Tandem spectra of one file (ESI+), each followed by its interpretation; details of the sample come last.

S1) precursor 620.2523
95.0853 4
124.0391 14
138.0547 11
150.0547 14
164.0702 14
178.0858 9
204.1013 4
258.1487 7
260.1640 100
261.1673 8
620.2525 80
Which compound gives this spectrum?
Small ions: 138.0547 C7H8NO2+, 124.0391 C6H6NO2+. Candidate ion formulas, none certain: C27H42NO15+ (score 0.43, explains 91%). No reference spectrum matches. RT = 9.4 min

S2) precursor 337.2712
55.0545 26 "C4H7+"
57.0337 23 "C3H5O+"
67.0542 50 "C5H7+"
69.0698 48 "C5H9+"
79.0541 11 "C6H7+"
81.0698 71 "C6H9+"
83.0853 35 "C6H11+"
93.0699 17 "C7H9+"
95.0854 70 "C7H11+"
97.1010 17 "C7H13+"
107.0853 15 "C8H11+"
109.1010 37 "C8H13+"
119.0853 11 "C9H11+"
121.1013 14
123.1167 19 "C9H15+"
133.1008 13 "C10H13+"
231.9545 12
337.2727 100 "C21H37O3+ (precursor)"
What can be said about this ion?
Probably MG 18:2, C21H38O4, as [M+H-H2O]+. Estimated probability 0.70. RT = 10.1 min

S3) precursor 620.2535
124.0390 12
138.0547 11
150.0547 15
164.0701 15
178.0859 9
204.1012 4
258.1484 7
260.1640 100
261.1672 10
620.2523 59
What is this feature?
Candidate ion formulas, none certain: C27H42NO15+ (score 0.90, explains 94%). Assuming C27H42NO15+: assigned ions: 260.1640 C16H22NO2+, 258.1484 C16H20NO2+, 204.1012 C12H14NO2+, 178.0859 C10H12NO2+, 164.0701 C9H10NO2+, 150.0547 C8H8NO2+. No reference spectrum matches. RT = 10.1 min

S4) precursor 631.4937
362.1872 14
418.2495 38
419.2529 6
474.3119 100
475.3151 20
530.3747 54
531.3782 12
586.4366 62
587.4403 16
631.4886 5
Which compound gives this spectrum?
Precursor loses C2H7N to 586.4366. Candidate ion formulas, none certain: C38H68N2O3P+ (score 0.09, explains 67%). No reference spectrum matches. RT = 10.7 min

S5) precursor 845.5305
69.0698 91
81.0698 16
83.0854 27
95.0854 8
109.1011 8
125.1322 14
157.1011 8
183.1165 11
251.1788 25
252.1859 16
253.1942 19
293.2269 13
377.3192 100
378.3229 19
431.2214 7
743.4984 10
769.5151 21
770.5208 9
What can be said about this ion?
Small ions: 157.1011 C12H13+, 125.1322 C9H17+, 109.1011 C8H13+, 95.0854 C7H11+, 83.0854 C6H11+, 81.0698 C6H9+, 69.0698 C5H9+. Formula: undetermined. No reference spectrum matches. RT = 10.7 min

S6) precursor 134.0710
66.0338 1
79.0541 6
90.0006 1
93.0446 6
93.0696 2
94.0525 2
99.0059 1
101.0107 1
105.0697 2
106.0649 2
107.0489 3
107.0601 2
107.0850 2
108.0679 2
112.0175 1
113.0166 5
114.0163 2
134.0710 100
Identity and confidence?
The ion is C7H8N3+. RT = 10.8 min

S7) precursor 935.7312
67.0543 14 "C5H7+"
69.0698 7 "C5H9+"
81.0697 15 "C6H9+"
83.0852 8 "C6H11+"
93.0698 7 "C7H9+"
95.0854 19 "C7H11+"
97.1010 5 "C7H13+"
107.0854 7 "C8H11+"
109.1010 11 "C8H13+"
121.1012 8
135.1168 7 "C10H15+"
333.2029 10 "C18H30NaO4+"
335.2186 18 "C18H32NaO4+"
617.5101 6 "C37H70NaO5+"
653.4719 17 "C39H66NaO6+"
654.4752 7
655.4888 12 "C39H68NaO6+"
935.7276 100 "C57H100NaO8+ (precursor)"
What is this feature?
Ion formula probably C57H100NaO8+. RT = 11.0 min

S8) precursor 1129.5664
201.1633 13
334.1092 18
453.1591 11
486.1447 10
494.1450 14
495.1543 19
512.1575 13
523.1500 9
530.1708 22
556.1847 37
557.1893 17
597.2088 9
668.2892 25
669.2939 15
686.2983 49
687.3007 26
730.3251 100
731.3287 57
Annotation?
Formula: undetermined. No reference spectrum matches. RT = 11.0 min

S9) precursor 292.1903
69.0699 4 "C5H9+"
81.0697 2 "C6H9+"
95.0854 3 "C7H11+"
97.1012 2 "C7H13+"
111.1165 2 "C8H15+"
140.0340 17 "C6H6NO3+"
154.0495 19 "C7H8NO3+"
168.0652 7 "C8H10NO3+"
182.0809 5 "C9H12NO3+"
196.0967 4 "C10H14NO3+ (loss of C7H12)"
201.0905 2
208.0959 5 "C11H14NO3+ (loss of C6H12)"
222.1125 4 "C12H16NO3+ (loss of C5H10)"
229.0859 5
239.0697 2
257.0804 24
275.0910 8
292.1900 100 "C17H26NO3+ (precursor)"
What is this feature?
Ion C17H26NO3+, likely [M+H]+ of C17H25NO3; structure open. Estimated probability 0.95. RT = 11.5 min.
Possible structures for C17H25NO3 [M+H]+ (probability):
Fusaricide, CCC1Oc2ccn(O)c(=O)c2C2C(C)CC(C)CC12C (0.22)
Chromenopyridin A, COn1ccc2c(c1=O)C1C(C)CC(C)CC1(C)C(C)O2 (0.03)
CCC1CC(C)CC2(C)C(C)Oc3ccn(O)c(=O)c3C12 (in silico) (0.03)
not listed (0.72)

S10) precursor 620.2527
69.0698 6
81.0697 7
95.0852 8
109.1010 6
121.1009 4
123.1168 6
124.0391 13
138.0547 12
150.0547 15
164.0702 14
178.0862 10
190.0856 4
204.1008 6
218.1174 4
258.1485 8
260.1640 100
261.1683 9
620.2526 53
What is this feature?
Candidate ion formulas, none certain: C27H42NO15+ (score 0.84, explains 100%). Assuming C27H42NO15+: fragments: 260.1640 C16H22NO2+, 258.1485 C16H20NO2+, 218.1174 C13H16NO2+, 204.1008 C12H14NO2+, 190.0856 C11H12NO2+, 178.0862 C10H12NO2+, 164.0702 C9H10NO2+, 150.0547 C8H8NO2+, 123.1168 C9H15+, 109.1010 C8H13+, 95.0852 C7H11+, 81.0697 C6H9+, 69.0698 C5H9+. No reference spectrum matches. RT = 11.7 min

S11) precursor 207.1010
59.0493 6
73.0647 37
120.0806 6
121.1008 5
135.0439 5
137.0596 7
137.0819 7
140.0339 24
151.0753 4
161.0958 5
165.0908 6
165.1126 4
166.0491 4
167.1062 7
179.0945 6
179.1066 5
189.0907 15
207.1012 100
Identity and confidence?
Precursor loses H2O to 189.0907, CO to 179.1066, C2H2O to 165.0908, CH2O2 to 161.0958. Small ions: 165.0908 C10H13O2+, 151.0753 C9H11O2+, 137.0596 C8H9O2+, 73.0647 C4H9O+, 59.0493 C3H7O+. Formula: undetermined. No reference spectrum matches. RT = 11.7 min

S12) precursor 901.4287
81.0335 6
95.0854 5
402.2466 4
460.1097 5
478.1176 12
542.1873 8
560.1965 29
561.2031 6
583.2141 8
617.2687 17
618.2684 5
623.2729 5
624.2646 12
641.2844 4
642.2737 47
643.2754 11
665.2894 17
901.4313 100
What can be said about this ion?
Small ions: 95.0854 C7H11+, 81.0335 C5H5O+. Formula: undetermined. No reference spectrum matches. RT = 11.9 min

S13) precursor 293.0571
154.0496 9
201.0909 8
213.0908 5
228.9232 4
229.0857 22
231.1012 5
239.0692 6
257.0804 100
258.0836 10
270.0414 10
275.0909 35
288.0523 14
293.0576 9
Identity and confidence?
Precursor loses HCl to 257.0804. Small ions: 154.0496 C7H8NO3+. Formula: undetermined. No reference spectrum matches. RT = 12.4 min

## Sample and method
Organism: Alternaria
Instrument: Q Exactive
Time: 3 weeks
Extract: ethyl acetate
Material: fungal culture extract
Method: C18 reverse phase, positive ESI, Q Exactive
Project: Chemical and Genetic Fungal Diversity
